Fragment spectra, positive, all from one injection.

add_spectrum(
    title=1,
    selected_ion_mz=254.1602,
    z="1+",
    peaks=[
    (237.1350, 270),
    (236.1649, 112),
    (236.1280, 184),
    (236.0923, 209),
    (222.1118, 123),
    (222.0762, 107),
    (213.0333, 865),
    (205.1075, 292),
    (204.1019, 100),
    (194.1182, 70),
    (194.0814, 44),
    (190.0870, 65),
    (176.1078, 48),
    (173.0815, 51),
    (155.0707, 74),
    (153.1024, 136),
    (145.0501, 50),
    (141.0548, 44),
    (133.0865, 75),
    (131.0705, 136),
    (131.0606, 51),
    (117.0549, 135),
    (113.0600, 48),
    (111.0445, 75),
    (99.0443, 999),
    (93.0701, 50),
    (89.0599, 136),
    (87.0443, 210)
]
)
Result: By mass alone: 133.0865 C6H13O3+, 89.0599 C4H9O2+. RT = 3.4 min

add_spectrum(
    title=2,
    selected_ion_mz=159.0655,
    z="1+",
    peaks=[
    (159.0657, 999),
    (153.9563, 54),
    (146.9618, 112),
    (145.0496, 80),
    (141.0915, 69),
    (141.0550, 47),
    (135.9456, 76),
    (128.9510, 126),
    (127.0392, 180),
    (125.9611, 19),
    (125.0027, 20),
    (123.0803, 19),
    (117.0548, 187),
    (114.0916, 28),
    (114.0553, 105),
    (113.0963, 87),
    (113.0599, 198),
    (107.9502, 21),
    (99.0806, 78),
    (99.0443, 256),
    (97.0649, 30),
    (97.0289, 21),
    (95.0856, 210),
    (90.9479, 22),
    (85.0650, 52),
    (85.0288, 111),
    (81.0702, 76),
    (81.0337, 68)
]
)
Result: By mass alone: 141.0550 C7H9O3+, 127.0392 C6H7O3+, 117.0548 C5H9O3+, 114.0553 C5H8NO2+, 113.0599 C6H9O2+, 99.0806 C6H11O+, 99.0443 C5H7O2+, 97.0289 C5H5O2+, 85.0650 C5H9O+, 85.0288 C4H5O2+, 81.0702 C6H9+, 81.0337 C5H5O+. RT = 3.2 min

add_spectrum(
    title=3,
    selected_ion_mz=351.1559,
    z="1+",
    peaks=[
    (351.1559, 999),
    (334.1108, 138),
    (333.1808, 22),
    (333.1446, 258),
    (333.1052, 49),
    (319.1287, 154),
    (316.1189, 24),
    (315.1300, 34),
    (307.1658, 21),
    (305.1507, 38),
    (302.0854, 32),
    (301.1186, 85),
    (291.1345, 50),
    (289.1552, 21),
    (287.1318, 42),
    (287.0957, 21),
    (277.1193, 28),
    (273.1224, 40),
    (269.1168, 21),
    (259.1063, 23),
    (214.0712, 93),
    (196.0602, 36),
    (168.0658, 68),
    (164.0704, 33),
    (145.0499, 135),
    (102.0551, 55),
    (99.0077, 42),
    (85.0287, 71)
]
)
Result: By mass alone: 102.0551 C4H8NO2+, 99.0077 C4H3O3+, 85.0287 C4H5O2+. RT = 3.3 min

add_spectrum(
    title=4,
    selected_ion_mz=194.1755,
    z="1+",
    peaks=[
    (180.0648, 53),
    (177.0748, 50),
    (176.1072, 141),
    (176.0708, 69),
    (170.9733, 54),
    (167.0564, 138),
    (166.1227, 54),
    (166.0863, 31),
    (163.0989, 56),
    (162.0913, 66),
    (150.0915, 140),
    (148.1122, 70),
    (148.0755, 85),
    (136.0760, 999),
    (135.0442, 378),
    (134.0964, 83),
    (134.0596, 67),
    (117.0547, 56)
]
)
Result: Unknown. RT = 3.2 min

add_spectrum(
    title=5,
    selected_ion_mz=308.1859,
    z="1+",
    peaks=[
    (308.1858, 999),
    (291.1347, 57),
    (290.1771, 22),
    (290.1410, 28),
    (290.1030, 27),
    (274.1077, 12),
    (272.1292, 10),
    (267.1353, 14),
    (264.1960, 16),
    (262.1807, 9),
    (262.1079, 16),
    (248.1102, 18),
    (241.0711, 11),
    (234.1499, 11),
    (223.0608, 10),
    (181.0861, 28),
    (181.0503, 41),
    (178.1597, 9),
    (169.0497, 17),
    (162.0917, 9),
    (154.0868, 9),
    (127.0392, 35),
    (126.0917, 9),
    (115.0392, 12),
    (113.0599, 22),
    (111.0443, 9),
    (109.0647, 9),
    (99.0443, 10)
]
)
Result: By mass alone: 154.0868 C8H12NO2+, 127.0392 C6H7O3+, 126.0917 C7H12NO+, 115.0392 C5H7O3+, 113.0599 C6H9O2+, 111.0443 C6H7O2+, 99.0443 C5H7O2+. RT = 3.2 min

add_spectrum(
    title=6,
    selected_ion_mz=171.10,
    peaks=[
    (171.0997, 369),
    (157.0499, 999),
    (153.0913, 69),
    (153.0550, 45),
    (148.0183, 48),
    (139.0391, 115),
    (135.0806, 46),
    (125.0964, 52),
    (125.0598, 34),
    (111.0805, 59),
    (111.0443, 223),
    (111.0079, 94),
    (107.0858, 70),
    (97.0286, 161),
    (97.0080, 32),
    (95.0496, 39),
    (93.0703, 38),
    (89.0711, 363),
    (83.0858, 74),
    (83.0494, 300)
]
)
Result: By mass alone: 125.0964 C8H13O+, 111.0443 C6H7O2+, 107.0858 C8H11+, 97.0286 C5H5O2+, 83.0858 C6H11+, 83.0494 C5H7O+. RT = 3.3 min

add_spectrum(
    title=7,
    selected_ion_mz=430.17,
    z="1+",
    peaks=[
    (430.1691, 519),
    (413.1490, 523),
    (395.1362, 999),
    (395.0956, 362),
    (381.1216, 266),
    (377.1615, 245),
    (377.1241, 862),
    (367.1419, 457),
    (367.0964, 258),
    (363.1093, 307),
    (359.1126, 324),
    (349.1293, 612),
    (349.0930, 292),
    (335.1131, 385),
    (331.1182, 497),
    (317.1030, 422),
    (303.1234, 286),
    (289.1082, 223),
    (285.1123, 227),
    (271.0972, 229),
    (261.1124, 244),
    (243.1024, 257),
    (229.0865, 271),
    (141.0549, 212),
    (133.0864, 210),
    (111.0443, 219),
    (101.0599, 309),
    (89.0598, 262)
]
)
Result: By mass alone: 141.0549 C7H9O3+, 133.0864 C6H13O3+, 111.0443 C6H7O2+, 101.0599 C5H9O2+, 89.0598 C4H9O2+. Often a marker: 133.0864 (polyethylene glycol unit), 89.0598 (polyethylene glycol unit); isomers are possible. RT = 3.5 min

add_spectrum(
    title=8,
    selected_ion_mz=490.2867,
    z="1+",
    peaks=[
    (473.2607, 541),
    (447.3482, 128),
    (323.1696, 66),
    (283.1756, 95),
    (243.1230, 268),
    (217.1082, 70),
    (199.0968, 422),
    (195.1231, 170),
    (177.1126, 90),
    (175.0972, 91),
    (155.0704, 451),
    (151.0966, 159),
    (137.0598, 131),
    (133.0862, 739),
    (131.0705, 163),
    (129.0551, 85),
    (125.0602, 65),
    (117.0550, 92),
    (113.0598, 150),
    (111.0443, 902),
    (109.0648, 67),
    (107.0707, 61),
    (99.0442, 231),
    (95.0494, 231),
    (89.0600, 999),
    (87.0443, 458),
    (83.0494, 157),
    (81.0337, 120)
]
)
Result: By mass alone: 133.0862 C6H13O3+, 131.0705 C6H11O3+, 129.0551 C6H9O3+, 125.0602 C7H9O2+, 117.0550 C5H9O3+, 111.0443 C6H7O2+, 107.0707 C4H11O3+, 99.0442 C5H7O2+, 95.0494 C6H7O+, 89.0600 C4H9O2+, 87.0443 C4H7O2+, 83.0494 C5H7O+, 81.0337 C5H5O+. Often a marker: 133.0862 (polyethylene glycol unit), 89.0600 (polyethylene glycol unit); isomers are possible. RT = 3.3 min

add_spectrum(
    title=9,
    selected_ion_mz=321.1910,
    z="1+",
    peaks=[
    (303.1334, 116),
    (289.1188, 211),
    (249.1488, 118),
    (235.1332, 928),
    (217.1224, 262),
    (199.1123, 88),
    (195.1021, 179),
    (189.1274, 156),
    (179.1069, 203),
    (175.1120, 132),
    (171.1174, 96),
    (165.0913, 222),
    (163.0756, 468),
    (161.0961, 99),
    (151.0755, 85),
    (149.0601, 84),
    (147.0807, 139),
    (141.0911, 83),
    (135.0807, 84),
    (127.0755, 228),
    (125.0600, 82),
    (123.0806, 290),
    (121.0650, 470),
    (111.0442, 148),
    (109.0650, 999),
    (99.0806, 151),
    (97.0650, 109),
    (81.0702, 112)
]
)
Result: By mass alone: 121.0650 C8H9O+, 111.0442 C6H7O2+, 109.0650 C7H9O+, 99.0806 C6H11O+, 97.0650 C6H9O+, 81.0702 C6H9+. RT = 3.5 min

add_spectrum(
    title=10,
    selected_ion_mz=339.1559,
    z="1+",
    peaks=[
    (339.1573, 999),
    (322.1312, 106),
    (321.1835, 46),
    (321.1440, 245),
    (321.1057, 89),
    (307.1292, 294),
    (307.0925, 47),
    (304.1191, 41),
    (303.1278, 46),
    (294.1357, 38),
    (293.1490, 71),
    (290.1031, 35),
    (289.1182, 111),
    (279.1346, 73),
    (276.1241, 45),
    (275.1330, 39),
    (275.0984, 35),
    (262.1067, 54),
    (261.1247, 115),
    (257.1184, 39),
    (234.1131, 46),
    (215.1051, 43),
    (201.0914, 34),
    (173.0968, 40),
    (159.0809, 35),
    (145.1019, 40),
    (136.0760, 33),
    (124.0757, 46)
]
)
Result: By mass alone: 145.1019 C11H13+, 136.0760 C8H10NO+. RT = 3.3 min

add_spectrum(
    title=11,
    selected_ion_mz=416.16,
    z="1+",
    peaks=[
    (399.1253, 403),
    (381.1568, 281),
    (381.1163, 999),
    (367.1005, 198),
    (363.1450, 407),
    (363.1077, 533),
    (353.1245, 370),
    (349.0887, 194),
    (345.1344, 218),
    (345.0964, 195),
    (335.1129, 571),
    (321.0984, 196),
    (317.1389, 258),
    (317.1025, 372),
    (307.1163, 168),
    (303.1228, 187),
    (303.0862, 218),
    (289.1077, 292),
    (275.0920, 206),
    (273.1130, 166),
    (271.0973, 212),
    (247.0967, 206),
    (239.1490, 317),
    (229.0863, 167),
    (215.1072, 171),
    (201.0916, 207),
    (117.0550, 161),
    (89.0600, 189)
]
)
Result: By mass alone: 117.0550 C5H9O3+, 89.0600 C4H9O2+. Often a marker: 89.0600 (polyethylene glycol unit); isomers are possible. RT = 3.4 min

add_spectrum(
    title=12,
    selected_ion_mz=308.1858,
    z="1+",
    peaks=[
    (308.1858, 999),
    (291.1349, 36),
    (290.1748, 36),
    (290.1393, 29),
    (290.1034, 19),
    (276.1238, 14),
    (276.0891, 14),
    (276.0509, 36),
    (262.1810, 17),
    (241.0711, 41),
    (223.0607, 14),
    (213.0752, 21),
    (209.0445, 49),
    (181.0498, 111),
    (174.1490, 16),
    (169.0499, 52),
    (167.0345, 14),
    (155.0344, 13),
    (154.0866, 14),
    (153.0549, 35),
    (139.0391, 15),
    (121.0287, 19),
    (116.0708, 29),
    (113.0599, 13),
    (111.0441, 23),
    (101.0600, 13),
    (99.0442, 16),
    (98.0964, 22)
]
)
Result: By mass alone: 155.0344 C7H7O4+, 154.0866 C8H12NO2+, 153.0549 C8H9O3+, 116.0708 C5H10NO2+, 113.0599 C6H9O2+, 101.0600 C5H9O2+, 99.0442 C5H7O2+, 98.0964 C6H12N+. RT = 3.4 min

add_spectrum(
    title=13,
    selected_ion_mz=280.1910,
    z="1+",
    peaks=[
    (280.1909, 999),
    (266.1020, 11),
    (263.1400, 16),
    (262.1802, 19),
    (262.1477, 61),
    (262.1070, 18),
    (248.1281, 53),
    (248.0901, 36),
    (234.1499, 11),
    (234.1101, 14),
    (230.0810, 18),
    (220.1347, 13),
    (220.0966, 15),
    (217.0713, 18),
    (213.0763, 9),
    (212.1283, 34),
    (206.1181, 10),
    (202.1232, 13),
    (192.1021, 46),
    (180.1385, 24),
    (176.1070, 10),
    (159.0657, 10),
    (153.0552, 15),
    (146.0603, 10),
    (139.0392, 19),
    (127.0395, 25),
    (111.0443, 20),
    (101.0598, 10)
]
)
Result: By mass alone: 153.0552 C8H9O3+, 139.0392 C7H7O3+, 127.0395 C6H7O3+, 111.0443 C6H7O2+. RT = 3.5 min

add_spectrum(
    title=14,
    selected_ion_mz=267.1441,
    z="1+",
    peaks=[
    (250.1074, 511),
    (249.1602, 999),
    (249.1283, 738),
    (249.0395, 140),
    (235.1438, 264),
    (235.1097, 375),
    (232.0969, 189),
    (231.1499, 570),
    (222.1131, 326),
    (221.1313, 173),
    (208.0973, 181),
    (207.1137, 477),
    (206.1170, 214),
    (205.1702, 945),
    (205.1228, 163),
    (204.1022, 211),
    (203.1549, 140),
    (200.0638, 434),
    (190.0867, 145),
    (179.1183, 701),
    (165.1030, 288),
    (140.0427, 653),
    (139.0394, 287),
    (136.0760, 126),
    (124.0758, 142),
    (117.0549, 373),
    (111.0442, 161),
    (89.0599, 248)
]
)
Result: By mass alone: 165.1030 C9H13N2O+, 136.0760 C8H10NO+, 117.0549 C5H9O3+, 89.0599 C4H9O2+. Often a marker: 89.0599 (polyethylene glycol unit); isomers are possible. RT = 3.4 min

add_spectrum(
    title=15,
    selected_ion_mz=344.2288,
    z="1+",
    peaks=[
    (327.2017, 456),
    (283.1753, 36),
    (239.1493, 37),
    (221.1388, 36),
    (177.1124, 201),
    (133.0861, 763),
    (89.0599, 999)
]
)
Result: By mass alone: 89.0599 C4H9O2+. Often a marker: 89.0599 (polyethylene glycol unit); isomers are possible. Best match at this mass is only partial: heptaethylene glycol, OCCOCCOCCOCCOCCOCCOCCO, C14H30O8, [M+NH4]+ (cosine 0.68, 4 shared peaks). RT = 3.2 min

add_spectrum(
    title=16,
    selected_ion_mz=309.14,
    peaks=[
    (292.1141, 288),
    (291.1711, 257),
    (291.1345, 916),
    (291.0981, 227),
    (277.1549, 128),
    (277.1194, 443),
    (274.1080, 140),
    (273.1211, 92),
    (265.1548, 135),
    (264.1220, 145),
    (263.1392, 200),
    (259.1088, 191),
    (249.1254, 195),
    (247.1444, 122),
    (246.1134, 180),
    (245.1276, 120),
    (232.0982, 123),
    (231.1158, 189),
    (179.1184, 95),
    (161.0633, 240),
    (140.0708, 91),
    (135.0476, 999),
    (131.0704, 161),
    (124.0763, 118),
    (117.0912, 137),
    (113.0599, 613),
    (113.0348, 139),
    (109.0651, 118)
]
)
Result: By mass alone: 124.0763 C7H10NO+, 113.0348 C4H5N2O2+, 109.0651 C7H9O+. RT = 3.2 min

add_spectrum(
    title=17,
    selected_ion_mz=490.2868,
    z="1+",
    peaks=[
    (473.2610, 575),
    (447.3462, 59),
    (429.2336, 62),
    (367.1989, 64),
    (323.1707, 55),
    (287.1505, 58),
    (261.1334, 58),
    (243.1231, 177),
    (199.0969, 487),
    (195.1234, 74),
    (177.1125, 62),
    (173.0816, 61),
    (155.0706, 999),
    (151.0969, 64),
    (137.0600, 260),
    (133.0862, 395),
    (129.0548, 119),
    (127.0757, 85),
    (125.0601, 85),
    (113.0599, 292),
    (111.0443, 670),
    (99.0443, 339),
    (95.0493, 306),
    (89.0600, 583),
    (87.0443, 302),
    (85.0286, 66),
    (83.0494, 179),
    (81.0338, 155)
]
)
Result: By mass alone: 155.0706 C8H11O3+, 133.0862 C6H13O3+, 127.0757 C7H11O2+, 125.0601 C7H9O2+, 113.0599 C6H9O2+, 111.0443 C6H7O2+, 99.0443 C5H7O2+, 95.0493 C6H7O+, 89.0600 C4H9O2+, 87.0443 C4H7O2+, 85.0286 C4H5O2+, 83.0494 C5H7O+, 81.0338 C5H5O+. Often a marker: 133.0862 (polyethylene glycol unit), 89.0600 (polyethylene glycol unit); isomers are possible. RT = 3.1 min

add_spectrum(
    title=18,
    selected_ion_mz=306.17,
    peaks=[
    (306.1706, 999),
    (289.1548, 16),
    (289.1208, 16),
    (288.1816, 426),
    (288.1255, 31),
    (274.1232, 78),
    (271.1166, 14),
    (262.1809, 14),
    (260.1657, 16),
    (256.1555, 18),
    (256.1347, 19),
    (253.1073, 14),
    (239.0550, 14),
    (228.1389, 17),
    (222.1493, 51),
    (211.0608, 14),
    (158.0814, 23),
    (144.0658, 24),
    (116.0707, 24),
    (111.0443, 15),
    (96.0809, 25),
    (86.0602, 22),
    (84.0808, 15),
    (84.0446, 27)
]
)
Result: By mass alone: 144.0658 C6H10NO3+, 116.0707 C5H10NO2+, 96.0809 C6H10N+, 86.0602 C4H8NO+, 84.0446 C4H6NO+. RT = 3.4 min

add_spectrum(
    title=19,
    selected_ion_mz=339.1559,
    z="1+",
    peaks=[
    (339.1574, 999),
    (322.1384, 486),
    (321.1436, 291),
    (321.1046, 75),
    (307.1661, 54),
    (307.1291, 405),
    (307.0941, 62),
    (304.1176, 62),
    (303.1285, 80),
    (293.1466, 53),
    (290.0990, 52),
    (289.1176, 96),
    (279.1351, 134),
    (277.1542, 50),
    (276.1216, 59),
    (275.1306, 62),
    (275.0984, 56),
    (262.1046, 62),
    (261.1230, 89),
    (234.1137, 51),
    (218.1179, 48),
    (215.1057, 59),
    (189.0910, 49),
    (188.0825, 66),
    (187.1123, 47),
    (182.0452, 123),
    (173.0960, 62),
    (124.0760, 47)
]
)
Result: By mass alone: 124.0760 C7H10NO+. RT = 3.5 min

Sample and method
Source given for the study: environmental samples
Instrument: Q Exactive
Preparation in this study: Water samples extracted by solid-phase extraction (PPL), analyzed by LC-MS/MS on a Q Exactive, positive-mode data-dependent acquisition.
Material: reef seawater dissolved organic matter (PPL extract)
Extract: solid-phase extraction (PPL)
Setting: coral reef, Moorea
Data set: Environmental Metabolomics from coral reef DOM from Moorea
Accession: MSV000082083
